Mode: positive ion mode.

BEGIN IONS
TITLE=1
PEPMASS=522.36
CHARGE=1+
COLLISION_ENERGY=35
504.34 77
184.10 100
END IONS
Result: Composition C26H53NO7P+; not identified further. Likely class: Glycerophospholipids. This scan alone may not settle the call. Retention 42.7 min.

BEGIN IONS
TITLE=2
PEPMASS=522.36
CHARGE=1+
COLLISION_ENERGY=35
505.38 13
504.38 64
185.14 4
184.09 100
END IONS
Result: Composition C26H53NO7P+; not identified further. This scan alone may not settle the call. Retention 42.8 min.

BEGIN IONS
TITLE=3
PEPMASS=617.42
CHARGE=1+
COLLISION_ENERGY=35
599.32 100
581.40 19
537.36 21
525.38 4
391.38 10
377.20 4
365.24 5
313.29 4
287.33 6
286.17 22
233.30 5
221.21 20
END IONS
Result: Ion formula probably C40H57O5+. This spectrum alone may not be enough to confirm it. Retention 43.0 min.

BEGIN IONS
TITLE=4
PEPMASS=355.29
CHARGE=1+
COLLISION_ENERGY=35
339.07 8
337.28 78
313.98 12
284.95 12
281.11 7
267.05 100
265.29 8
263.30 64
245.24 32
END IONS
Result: Ion formula probably C21H39O4+. This spectrum alone may not be enough to confirm it. Retention 43.7 min.

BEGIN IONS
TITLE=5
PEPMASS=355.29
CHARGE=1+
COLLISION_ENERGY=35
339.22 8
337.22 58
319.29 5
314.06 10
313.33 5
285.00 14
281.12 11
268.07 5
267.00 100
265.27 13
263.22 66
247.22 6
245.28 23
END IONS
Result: Ion formula probably C21H39O4+. This spectrum alone may not be enough to confirm it. Retention 44.3 min.

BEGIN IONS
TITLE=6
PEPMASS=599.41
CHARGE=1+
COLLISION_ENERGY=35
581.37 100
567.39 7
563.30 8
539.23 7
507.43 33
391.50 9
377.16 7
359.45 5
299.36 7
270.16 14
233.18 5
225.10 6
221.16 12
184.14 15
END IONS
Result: Ion formula probably C40H55O4+. This spectrum alone may not be enough to confirm it. Retention 44.6 min.

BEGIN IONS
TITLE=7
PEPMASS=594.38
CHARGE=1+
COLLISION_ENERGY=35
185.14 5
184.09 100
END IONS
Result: Ion formula probably C29H57NO9P+. This scan alone may not settle the call. Retention 45.5 min.

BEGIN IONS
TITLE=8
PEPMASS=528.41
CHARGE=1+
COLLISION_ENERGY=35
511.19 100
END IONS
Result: Ion formula probably C26H58NO9+. This spectrum alone may not be enough to confirm it. Retention 45.5 min.

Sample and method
Listed for the study as a whole: Physcomitrium patens, blank sample
MS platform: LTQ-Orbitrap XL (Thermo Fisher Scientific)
Sample: tissue: gametophore; strain: Gransden; organism: Physcomitrium patens
Study: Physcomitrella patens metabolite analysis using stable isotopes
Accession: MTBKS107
